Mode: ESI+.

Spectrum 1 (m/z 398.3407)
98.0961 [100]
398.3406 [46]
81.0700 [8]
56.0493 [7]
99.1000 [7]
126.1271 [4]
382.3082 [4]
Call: Tentatively Solanidine, CC1CCC2C(C)C3C(CC4C5CC=C6CC(O)CCC6(C)C5CCC43C)N2C1 or a related isomer (C27H43NO, [M+H]+). Class: Steroids and steroid derivatives. Confidence 0.66. Retention time: 6.8 min.
Chance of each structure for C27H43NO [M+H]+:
Solanidine, CC1CCC2C(C)C3C(CC4C5CC=C6CC(O)CCC6(C)C5CCC43C)N2C1, p=0.48
CC1CCC2C(C)C3(C)C4CCC5C(CC=C6CC(O)CCC65C)C4CC3N2C1, p=0.07
CC1CCC2C(C)C3CCC4C5CC=C6CC(O)CCC6(C)C5CCC34CN2C1, p=0.06
Veralinine, CC1CCC(C(C)C2(C)CCC3C2=CCC2C3CC=C3CC(O)CCC32C)NC1, p=0.05
CC1CCC2C(C)C3CCC4C(CC5C4CC=C4CC(O)CCC45C)C3CN2C1, p=0.04
other, p=0.30
Annotated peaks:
56.0493 = C3H6N+
81.0700 = C6H9+
98.0961 = C6H12N+
126.1271 = C8H16N+
382.3082 = C26H40NO+ (loss of CH4)
398.3406 = C27H44NO+ (precursor)

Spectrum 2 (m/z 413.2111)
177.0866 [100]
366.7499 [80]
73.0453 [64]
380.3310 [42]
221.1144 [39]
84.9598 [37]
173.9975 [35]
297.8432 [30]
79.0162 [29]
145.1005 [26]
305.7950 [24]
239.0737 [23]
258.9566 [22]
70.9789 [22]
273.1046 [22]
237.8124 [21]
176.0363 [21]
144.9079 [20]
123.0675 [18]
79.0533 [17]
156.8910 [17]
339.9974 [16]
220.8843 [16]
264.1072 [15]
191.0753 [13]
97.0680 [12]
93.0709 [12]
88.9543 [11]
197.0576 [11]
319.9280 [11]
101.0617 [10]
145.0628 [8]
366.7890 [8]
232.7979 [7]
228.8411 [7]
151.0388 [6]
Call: Tentative composition C15H30N6NaO6+. This scan alone may not settle the call. Much of the strong signal is not assigned to this ion. Retention time: 6.4 min.

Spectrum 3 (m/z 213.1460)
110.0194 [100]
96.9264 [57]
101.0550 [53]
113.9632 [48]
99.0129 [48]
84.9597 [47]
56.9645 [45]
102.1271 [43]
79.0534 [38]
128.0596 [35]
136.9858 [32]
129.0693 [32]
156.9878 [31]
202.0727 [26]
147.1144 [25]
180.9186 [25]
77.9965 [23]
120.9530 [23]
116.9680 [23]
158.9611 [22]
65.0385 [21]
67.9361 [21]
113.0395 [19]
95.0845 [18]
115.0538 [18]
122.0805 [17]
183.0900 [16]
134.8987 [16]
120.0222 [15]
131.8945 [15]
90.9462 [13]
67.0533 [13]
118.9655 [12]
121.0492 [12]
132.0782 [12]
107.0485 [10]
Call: Fragments with one fitting formula: 102.1271 C6H16N+, 79.0534 C6H7+. Retention time: 6.2 min.

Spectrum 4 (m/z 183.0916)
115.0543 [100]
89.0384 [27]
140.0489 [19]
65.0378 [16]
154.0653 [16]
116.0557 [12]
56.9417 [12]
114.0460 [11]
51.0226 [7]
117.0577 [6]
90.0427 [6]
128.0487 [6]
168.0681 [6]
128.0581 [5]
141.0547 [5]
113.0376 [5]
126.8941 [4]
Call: Likely Harman, Cc1nccc2c1[nH]c1ccccc12 (C12H10N2, [M+H]+). Confidence 0.78. Retention time: 6.2 min.
Chance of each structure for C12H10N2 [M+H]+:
Harman, Cc1nccc2c1[nH]c1ccccc12, p=0.78
other, p=0.22
Annotated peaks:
51.0226 = C4H3+
65.0378 = C5H5+
89.0384 = C7H5+ (loss of C5H6N2)
113.0376 = C9H5+ (loss of C3H6N2)
114.0460 = C9H6+•
115.0543 = C9H7+ (loss of C3H4N2)
128.0487 = C9H6N+ (loss of C3H5N)
140.0489 = C10H6N+ (loss of C2H5N)
154.0653 = C11H8N+ (loss of CH3N)

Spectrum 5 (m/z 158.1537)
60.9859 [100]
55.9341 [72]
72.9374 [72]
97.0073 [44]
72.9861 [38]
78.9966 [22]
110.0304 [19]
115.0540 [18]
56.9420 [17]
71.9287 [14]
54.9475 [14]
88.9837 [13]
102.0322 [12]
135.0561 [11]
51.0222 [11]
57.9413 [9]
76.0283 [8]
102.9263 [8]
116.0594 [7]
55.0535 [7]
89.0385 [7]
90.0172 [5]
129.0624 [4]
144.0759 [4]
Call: Tentative composition C9H20NO+. This scan alone may not settle the call. Much of the strong signal is not assigned to this ion. Retention time: 7.4 min.

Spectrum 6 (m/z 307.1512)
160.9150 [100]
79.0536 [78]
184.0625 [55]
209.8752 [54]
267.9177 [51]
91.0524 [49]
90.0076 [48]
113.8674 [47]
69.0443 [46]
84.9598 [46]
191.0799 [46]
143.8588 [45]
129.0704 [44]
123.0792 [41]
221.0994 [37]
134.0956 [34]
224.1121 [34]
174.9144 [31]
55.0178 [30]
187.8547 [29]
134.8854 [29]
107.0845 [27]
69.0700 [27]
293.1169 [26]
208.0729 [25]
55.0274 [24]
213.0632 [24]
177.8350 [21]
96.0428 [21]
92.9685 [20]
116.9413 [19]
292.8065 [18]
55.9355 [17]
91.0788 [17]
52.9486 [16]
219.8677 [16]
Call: Fragments with one fitting formula: 134.0956 C9H12N+, 129.0704 C10H9+, 79.0536 C6H7+, 69.0700 C5H9+, 69.0443 C3H5N2+, 55.0178 C3H3O+. Retention time: 6.8 min.

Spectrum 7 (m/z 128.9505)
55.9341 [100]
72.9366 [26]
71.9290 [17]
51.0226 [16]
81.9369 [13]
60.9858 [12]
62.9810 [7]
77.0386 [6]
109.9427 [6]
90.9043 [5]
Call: Likely inorganic or metal-containing ion. Confidence 0.80. Retention time: 5.5 min.

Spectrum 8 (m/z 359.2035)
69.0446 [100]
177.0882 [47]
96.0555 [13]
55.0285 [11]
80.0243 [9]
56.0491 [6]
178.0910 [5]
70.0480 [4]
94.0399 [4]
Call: Tentative formulas, best first: C14H27N6O5+, score 0.33. Fragments with one fitting formula: 96.0555 C4H6N3+, 80.0243 C3H2N3+, 69.0446 C3H5N2+, 56.0491 C3H6N+, 55.0285 C2H3N2+. Retention time: 6.3 min.

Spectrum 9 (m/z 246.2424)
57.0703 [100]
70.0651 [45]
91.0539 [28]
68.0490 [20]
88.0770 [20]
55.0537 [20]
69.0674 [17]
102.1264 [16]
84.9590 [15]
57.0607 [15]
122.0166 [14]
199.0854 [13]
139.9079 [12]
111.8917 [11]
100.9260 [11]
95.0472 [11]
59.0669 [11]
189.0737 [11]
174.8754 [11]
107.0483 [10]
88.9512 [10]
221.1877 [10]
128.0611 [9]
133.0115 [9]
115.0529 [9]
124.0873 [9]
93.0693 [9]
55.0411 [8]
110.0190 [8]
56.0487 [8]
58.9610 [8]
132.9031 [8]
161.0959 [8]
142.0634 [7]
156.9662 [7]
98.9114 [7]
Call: Likely formula C14H31NO2 ([M+H]+, ion C14H32NO2+). Retention time: 6.4 min.

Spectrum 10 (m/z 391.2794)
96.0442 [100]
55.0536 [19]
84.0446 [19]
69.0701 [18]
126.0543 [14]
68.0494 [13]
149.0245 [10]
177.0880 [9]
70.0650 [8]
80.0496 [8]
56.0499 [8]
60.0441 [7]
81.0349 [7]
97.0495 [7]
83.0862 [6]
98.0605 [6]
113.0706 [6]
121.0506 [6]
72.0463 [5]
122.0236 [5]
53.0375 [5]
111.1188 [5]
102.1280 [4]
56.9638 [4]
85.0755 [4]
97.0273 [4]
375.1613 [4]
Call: Tentative formulas, best first: C19H39N2O6+, score 0.15. Fragments with one fitting formula: 121.0506 C5H5N4+, 113.0706 C5H9N2O+, 98.0605 C5H8NO+, 96.0442 C5H6NO+, 84.0446 C4H6NO+, 80.0496 C5H6N+, 70.0650 C4H8N+, 69.0701 C5H9+, 68.0494 C4H6N+, 60.0441 C2H6NO+, 56.0499 C3H6N+, 55.0536 C4H7+. Possible markers: 84.0446 (glutamate or glutamine fragment). Retention time: 6.5 min.

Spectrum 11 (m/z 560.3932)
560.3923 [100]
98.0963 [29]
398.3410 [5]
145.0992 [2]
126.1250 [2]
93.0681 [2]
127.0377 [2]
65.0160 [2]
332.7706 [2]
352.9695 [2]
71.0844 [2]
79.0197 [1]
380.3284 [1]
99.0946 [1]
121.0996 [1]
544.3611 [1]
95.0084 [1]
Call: Likely formula C33H53NO6 ([M+H]+, ion C33H54NO6+). Confidence 0.82. Retention time: 5.6 min.
Chance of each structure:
gamma-Chaconine, CC1CCC2C(C)C3C(CC4C5CC=C6CC(OC7OC(CO)C(O)C(O)C7O)CCC6(C)C5CCC43C)N2C1 as [M+H]+, p=0.14
Capsicastrine, CC1CCC(C(C)C2C(O)CC3C4CC=C5CC(OC6OC(CO)C(O)C(O)C6O)CCC5(C)C4CCC32C)NC1 as [M+H-H2O]+, p=0.05
other, p=0.81
Annotated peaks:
71.0844 = C5H11+
98.0963 = C6H12N+
398.3410 = C27H44NO+
544.3611 = C32H50NO6+ (loss of CH4)
560.3923 = C33H54NO6+ (precursor)

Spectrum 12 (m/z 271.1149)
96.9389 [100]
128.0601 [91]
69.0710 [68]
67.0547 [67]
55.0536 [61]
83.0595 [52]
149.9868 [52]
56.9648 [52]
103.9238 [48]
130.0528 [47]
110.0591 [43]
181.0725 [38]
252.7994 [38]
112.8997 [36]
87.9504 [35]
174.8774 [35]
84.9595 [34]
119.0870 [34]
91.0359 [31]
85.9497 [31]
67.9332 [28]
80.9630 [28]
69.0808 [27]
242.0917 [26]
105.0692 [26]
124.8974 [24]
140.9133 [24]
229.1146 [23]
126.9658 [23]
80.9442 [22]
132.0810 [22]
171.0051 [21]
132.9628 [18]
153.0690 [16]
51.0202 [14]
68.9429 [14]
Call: Fragments with one fitting formula: 132.0810 C9H10N+, 105.0692 C8H9+, 83.0595 C4H7N2+, 67.0547 C5H7+, 55.0536 C4H7+. Retention time: 5.7 min.

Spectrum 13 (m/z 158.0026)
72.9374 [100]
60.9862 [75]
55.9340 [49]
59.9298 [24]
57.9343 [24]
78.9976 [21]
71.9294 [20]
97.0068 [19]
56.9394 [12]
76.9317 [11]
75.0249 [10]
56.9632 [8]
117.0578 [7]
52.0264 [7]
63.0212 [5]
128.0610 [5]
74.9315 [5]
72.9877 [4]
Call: Likely inorganic or metal-containing ion. Confidence 0.80. Retention time: 7.2 min.

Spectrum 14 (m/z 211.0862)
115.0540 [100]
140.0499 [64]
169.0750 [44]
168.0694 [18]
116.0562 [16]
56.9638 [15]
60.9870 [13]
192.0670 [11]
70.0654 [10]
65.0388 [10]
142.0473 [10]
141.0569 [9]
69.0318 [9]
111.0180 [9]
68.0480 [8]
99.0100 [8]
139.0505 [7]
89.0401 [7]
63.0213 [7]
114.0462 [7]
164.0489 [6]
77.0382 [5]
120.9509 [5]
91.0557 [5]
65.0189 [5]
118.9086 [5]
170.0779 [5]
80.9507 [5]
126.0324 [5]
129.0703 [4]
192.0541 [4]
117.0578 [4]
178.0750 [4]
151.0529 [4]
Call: Tentative composition C13H11N2O+. Confidence 0.51. Retention time: 7.3 min.
Annotated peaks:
65.0388 = C5H5+
77.0382 = C6H5+
115.0540 = C9H7+ (loss of C4H4N2O)
129.0703 = C10H9+ (loss of C3H2N2O)
140.0499 = C10H6N+ (loss of C3H5NO)
169.0750 = C11H9N2+ (loss of C2H2O)
192.0670 = C13H8N2+•

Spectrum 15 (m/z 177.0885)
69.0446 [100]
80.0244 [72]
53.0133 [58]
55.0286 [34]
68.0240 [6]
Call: Tentative formulas, best first: C7H9N6+, score 0.76. If right, neutral C7H8N6, [M+H]+. Under C7H9N6+: assigned ions: 80.0244 C3H2N3+, 69.0446 C3H5N2+, 55.0286 C2H3N2+, 53.0133 C2HN2+. Retention time: 6.3 min.

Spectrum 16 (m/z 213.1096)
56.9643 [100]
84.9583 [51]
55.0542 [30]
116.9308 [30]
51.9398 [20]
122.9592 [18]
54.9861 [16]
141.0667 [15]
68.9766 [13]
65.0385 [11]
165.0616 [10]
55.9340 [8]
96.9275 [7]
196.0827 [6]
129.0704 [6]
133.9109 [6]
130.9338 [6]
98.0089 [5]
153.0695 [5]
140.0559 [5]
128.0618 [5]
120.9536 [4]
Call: Fragments with one fitting formula: 55.0542 C4H7+. Retention time: 6.1 min.

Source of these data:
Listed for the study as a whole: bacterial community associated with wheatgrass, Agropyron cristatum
Instrument: Agilent iFunnel 6550 Q-ToF LC/MS System
Study design: Time-course study of the metabolic stability of control and wheatgrass-associated mixed microbial cultures.
Preparation in this study: Agilent Eclipse C18 column (1.8 um, 2.1x50 mm), water/acetonitrile gradient with 0.1% formic acid, 2-98% in 18 min, 0.4 mL/min; Agilent 6550 Q-ToF, positive mode MS/MS.
Sample metadata: material: mixed microbial culture
Project: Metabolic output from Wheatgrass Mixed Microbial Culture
Tags: stability, MMC
MassIVE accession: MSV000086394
